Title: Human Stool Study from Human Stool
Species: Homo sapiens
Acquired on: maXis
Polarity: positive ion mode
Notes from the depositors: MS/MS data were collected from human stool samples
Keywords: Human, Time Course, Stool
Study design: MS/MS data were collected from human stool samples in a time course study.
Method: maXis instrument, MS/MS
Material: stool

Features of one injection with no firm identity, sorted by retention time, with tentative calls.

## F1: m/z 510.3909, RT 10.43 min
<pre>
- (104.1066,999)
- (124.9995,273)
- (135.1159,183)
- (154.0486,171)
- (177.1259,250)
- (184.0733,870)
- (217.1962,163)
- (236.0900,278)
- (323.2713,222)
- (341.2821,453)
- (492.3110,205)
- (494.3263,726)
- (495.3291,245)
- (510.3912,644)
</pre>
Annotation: Best ion formula, uncertain: C26H57NO6P+. Class: Glycerophospholipids.
Peak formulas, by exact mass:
- 510.3912 C26H57NO6P+ (precursor)
- 323.2713 C17H40O3P+
- 217.1962 C16H25+
- 177.1259 C12H17O+
- 154.0486 C7H8NO3+
- 135.1159 C10H15+
- 124.9995 C2H6O4P+
- 104.1066 C5H14NO+

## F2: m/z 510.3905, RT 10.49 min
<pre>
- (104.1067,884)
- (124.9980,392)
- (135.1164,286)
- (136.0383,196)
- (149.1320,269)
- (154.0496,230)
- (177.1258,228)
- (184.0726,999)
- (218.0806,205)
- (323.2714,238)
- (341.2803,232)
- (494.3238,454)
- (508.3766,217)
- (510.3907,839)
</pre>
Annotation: Best ion formula, uncertain: C26H57NO6P+. Class: Glycerophospholipids.
Peak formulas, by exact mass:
- 510.3907 C26H57NO6P+ (precursor)
- 323.2714 C17H40O3P+
- 184.0726 C5H15NO4P+
- 177.1258 C12H17O+
- 154.0496 C7H8NO3+
- 149.1320 C11H17+
- 136.0383 C7H6NO2+
- 135.1164 C10H15+
- 124.9980 C2H6O4P+
- 104.1067 C5H14NO+

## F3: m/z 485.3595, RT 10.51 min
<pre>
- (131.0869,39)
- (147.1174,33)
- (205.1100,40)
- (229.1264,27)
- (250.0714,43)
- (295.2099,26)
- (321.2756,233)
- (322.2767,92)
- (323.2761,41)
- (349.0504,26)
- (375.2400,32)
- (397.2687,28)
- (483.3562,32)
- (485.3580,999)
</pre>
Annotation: Ranked ion formulas (unconfirmed): C26H49N2O6+, score 0.11.

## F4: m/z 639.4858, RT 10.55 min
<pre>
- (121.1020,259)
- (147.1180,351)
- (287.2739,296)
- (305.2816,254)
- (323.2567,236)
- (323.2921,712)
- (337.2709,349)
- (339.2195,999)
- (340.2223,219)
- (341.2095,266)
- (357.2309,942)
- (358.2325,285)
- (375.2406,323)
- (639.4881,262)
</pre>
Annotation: Small ions: 121.1020 C9H13+.

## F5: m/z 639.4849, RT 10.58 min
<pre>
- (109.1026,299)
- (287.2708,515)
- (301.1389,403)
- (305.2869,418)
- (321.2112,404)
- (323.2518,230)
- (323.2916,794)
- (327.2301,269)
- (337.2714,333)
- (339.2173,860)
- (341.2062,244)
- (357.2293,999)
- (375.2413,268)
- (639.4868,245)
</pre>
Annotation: Small ions: 109.1026 C8H13+.

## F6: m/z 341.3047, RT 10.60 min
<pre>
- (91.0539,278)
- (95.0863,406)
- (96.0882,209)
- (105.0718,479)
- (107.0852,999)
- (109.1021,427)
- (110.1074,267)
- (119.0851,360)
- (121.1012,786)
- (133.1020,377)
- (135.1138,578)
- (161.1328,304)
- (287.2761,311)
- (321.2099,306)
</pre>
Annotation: Ion C21H41O3+, likely [M+H]+ of C21H40O3; structure open.
Peak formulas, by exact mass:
- 161.1328 C12H17+
- 133.1020 C10H13+
- 121.1012 C9H13+
- 119.0851 C9H11+
- 109.1021 C8H13+
- 107.0852 C8H11+
- 95.0863 C7H11+
- 91.0539 C7H7+

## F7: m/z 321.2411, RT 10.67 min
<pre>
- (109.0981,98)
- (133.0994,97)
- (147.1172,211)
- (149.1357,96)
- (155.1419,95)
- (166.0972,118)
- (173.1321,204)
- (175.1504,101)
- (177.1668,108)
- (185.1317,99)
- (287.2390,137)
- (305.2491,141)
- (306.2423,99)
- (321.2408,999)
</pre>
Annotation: Best ion formula, uncertain: C18H34NaO3+. Another ion of the same compound would help confirm this.

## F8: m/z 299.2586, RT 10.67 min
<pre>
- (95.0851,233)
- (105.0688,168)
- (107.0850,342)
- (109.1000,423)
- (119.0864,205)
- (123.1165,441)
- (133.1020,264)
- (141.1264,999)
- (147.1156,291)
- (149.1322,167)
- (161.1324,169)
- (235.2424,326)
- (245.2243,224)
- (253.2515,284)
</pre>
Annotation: Best ion formula, uncertain: C18H35O3+. A better scan would help confirm this.
Peak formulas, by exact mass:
- 253.2515 C17H33O+ loss of CH2O2
- 245.2243 C18H29+ loss of 3 H2O
- 235.2424 C17H31+ loss of CH2O2 + H2O
- 161.1324 C12H17+
- 149.1322 C11H17+
- 147.1156 C11H15+
- 141.1264 C9H17O+
- 133.1020 C10H13+
- 123.1165 C9H15+
- 119.0864 C9H11+
- 109.1000 C8H13+
- 107.0850 C8H11+
- 105.0688 C8H9+
- 95.0851 C7H11+
